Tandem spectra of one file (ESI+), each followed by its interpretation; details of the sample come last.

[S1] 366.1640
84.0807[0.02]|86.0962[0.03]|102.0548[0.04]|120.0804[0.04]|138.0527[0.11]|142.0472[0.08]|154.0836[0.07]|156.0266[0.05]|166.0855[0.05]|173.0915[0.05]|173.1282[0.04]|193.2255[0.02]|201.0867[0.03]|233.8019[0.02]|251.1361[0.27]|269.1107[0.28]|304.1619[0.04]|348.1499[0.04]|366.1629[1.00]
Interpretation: Tentative composition C15H25N3NaO6+. tR 121 s.
Peak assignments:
- 84.0807 C5H10N+
- 86.0962 C5H12N+
- 102.0548 C4H8NO2+
- 120.0804 C8H10N+
- 138.0527 C5H9NNaO2+
- 142.0472 C4H9NNaO3+
- 154.0836 C6H13NNaO2+
- 156.0266 C4H7NNaO4+
- 166.0855 C9H12NO2+
- 173.0915 C7H13N2O3+
- 173.1282 C8H17N2O2+
- 201.0867 C8H13N2O4+
- 251.1361 C11H20N2NaO3+
- 269.1107 C10H18N2NaO5+
- 304.1619 C14H23N3NaO3+
- 366.1629 precursor

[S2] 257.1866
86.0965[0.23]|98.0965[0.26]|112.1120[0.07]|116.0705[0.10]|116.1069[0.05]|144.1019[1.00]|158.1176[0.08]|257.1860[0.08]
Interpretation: Likely formula C13H24N2O3 ([M+H]+, ion C13H25N2O3+). Likely class: Carboxylic acids and derivatives. tR 154 s.
Peak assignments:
- 86.0965 C5H12N+
- 98.0965 C6H12N+
- 112.1120 C7H14N+
- 116.0705 C5H10NO2+
- 116.1069 C6H14NO+
- 144.1019 C7H14NO2+
- 158.1176 C8H16NO2+
- 257.1860 precursor

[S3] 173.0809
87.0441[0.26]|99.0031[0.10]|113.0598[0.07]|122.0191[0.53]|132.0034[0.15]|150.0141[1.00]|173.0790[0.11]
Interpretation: Tentative composition C8H13O4+. The call may need more than this one scan. Much of the strong signal is not assigned to this ion. tR 121 s.

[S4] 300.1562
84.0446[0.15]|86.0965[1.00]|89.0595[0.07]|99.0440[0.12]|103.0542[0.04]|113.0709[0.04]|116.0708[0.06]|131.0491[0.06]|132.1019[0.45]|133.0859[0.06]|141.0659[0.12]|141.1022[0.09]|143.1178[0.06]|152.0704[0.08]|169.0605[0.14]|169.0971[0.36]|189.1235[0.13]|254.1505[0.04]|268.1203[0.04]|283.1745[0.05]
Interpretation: Likely formula C13H21N3O5 ([M+H]+, ion C13H22N3O5+). tR 133 s.
Candidates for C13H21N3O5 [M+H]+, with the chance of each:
- CC(C)CC(NC(=O)CNC(=O)C1CCC(=O)N1)C(=O)O (in silico) (0.15)
- not listed (0.85)
Peak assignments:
- 84.0446 C4H6NO+
- 86.0965 C5H12N+
- 89.0595 C4H9O2+
- 99.0440 C5H7O2+
- 103.0542 C8H7+
- 116.0708 C5H10NO2+
- 131.0491 C9H7O+
- 132.1019 C6H14NO2+
- 133.0859 C6H13O3+
- 141.0659 C6H9N2O2+
- 141.1022 C7H13N2O+
- 143.1178 C7H15N2O+
- 152.0704 C8H10NO2+
- 169.0605 C7H9N2O3+
- 169.0971 C8H13N2O2+
- 189.1235 C8H17N2O3+
- 254.1505 C12H20N3O3+

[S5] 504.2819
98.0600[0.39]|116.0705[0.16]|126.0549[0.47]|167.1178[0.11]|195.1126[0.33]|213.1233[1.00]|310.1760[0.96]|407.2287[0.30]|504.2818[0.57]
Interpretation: [M+H]+ of C25H37N5O6; a weak lead is O=C(O)C1CCCN1C(=O)C1CCCN1C(=O)C1CCCN1C(=O)C1CCCN1C(=O)C1CCCN1 or something close to it. tR 139 s.
Candidates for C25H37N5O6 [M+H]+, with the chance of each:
- O=C(O)C1CCCN1C(=O)C1CCCN1C(=O)C1CCCN1C(=O)C1CCCN1C(=O)C1CCCN1 (0.45)
- not listed (0.55)
Peak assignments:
- 98.0600 C5H8NO+
- 116.0705 C5H10NO2+
- 126.0549 C6H8NO2+
- 167.1178 C9H15N2O+
- 195.1126 C10H15N2O2+
- 213.1233 C10H17N2O3+
- 310.1760 C15H24N3O4+
- 407.2287 C20H31N4O5+
- 504.2818 precursor

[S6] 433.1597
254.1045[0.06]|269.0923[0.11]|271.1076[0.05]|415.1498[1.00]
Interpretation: Tentative composition C17H31NaO9P+. Another ion of the same compound would help confirm this. tR 157 s.
Peak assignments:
- 269.0923 C11H19NaO4P+
- 271.1076 C11H21NaO4P+
- 415.1498 C17H29NaO8P+

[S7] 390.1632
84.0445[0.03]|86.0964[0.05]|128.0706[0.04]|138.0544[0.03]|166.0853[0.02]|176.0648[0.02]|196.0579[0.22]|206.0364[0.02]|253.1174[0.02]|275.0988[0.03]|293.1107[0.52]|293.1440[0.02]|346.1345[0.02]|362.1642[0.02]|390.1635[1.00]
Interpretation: Likely formula C17H25N3O6 ([M+Na]+, ion C17H25N3NaO6+). Likely class: Carboxylic acids and derivatives. Another ion of the same compound would help confirm this. tR 142 s.
Peak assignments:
- 84.0445 C4H6NO+
- 86.0964 C5H12N+
- 128.0706 C6H10NO2+
- 138.0544 C7H8NO2+
- 176.0648 C3H11N3NaO4+
- 196.0579 C7H11NNaO4+
- 275.0988 C12H16N2NaO4+
- 293.1107 C12H18N2NaO5+
- 390.1635 precursor

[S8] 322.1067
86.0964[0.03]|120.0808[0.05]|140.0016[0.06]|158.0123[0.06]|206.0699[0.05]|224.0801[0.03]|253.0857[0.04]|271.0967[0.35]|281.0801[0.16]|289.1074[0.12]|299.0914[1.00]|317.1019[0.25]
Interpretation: Reads as metal adduct ion. tR 138 s.

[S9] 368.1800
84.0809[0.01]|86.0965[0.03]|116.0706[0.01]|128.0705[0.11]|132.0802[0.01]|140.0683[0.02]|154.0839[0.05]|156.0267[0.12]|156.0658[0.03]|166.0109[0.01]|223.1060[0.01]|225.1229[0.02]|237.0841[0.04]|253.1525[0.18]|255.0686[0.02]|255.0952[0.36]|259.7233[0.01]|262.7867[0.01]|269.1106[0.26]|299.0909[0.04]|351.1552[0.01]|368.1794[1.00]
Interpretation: Tentative composition C15H27N3NaO6+. tR 133 s.
Candidates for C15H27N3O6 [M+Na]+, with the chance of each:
- Asp-Leu-Val, CC(C)CC(NC(=O)C(N)CC(=O)O)C(=O)NC(C(=O)O)C(C)C (0.07)
- CCC(C)C(N)C(=O)N1CC(O)CC1C(=O)NC(C(=O)O)C(C)O (in silico) (0.03)
- not listed (0.90)
Peak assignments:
- 86.0965 C5H12N+
- 128.0705 C6H10NO2+
- 140.0683 C5H11NNaO2+
- 154.0839 C6H13NNaO2+
- 156.0267 C4H7NNaO4+
- 156.0658 C7H10NO3+
- 225.1229 C11H17N2O3+
- 237.0841 C9H14N2NaO4+
- 253.1525 C11H22N2NaO3+
- 255.0952 C9H16N2NaO5+
- 269.1106 C10H18N2NaO5+
- 368.1794 precursor

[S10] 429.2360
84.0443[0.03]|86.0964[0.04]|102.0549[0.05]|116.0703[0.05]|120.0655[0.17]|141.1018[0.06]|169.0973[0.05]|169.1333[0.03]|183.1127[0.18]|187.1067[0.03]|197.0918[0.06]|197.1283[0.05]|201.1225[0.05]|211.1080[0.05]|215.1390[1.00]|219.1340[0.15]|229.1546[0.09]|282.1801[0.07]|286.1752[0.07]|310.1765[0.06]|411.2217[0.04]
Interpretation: Small ions: 120.0655 C4H10NO3+, 116.0703 C5H10NO2+. Tentative formulas, best first: C19H33N4O7+ 0.10. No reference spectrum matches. tR 127 s.

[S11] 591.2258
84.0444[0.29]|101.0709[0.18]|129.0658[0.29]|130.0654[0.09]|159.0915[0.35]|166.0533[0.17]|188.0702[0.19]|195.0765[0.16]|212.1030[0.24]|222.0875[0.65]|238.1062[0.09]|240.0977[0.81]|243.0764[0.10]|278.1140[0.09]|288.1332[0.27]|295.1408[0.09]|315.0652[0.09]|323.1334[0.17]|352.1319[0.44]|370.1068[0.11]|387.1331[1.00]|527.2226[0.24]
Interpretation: Small ions: 159.0915 C10H11N2+, 130.0654 C9H8N+, 129.0658 C5H9N2O2+, 101.0709 C4H9N2O+, 84.0444 C4H6NO+. Tentative formulas, best first: C22H35N6O13+ 0.08. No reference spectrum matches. tR 150 s.

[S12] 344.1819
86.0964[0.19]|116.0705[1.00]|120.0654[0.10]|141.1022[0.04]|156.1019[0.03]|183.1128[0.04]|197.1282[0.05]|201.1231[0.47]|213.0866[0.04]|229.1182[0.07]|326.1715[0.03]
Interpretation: [M+H]+ of C15H25N3O6; a weak lead is Asp-Ile-Pro, CCC(C)C(NC(=O)C(N)CC(=O)O)C(=O)N1CCCC1C(=O)O or something close to it. Likely class: Carboxylic acids and derivatives. tR 121 s.
Candidates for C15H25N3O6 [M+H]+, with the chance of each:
- Asp-Ile-Pro, CCC(C)C(NC(=O)C(N)CC(=O)O)C(=O)N1CCCC1C(=O)O (0.56)
- Asp-Leu-Pro, CC(C)CC(NC(=O)C(N)CC(=O)O)C(=O)N1CCCC1C(=O)O (0.05)
- not listed (0.39)
Peak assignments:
- 86.0964 C5H12N+
- 116.0705 C5H10NO2+
- 120.0654 C4H10NO3+
- 141.1022 C7H13N2O+
- 197.1282 C10H17N2O2+
- 201.1231 C9H17N2O3+
- 229.1182 C10H17N2O4+

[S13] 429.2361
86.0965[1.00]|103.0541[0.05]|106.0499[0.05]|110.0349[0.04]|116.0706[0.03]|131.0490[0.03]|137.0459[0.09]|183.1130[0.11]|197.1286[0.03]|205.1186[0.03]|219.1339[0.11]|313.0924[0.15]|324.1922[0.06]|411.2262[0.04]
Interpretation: Small ions: 103.0541 C8H7+, 86.0965 C5H12N+. No formula scored well. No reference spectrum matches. tR 140 s.

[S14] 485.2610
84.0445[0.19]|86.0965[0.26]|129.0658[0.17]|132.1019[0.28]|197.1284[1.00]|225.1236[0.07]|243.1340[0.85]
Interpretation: Tentative composition C22H37N4O8+. Likely class: Carboxylic acids and derivatives. tR 126 s.
Peak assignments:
- 84.0445 C4H6NO+
- 86.0965 C5H12N+
- 129.0658 C5H9N2O2+
- 132.1019 C6H14NO2+
- 197.1284 C10H17N2O2+
- 225.1236 C11H17N2O3+
- 243.1340 C11H19N2O4+

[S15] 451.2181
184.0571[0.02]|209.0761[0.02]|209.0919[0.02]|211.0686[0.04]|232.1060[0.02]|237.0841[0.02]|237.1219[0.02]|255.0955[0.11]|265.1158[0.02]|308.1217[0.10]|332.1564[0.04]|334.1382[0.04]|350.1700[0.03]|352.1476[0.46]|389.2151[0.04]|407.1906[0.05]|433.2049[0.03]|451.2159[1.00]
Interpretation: Tentative composition C19H32N4NaO7+. tR 128 s.
Peak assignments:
- 209.0761 C6H13N2O6+
- 209.0919 C10H13N2O3+
- 211.0686 C7H12N2NaO4+
- 255.0955 C9H16N2NaO5+
- 308.1217 C12H19N3NaO5+
- 332.1564 C15H23N3NaO4+
- 352.1476 C14H23N3NaO6+
- 389.2151 C18H30N4NaO4+
- 433.2049 C19H30N4NaO6+
- 451.2159 precursor

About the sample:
Source: Tunicata
Acquired on: Q Exactive
Preparation in this study: Frozen tunicate tissue extracted with dichloromethane-methanol (2:1); reverse phase C18 LC, ESI positive, Q Exactive.
Strain: Didemnum sp - Orange
Extract: dichloromethane-methanol (2:1)
Method: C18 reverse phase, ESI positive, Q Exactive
Material: tunicate tissue
Title: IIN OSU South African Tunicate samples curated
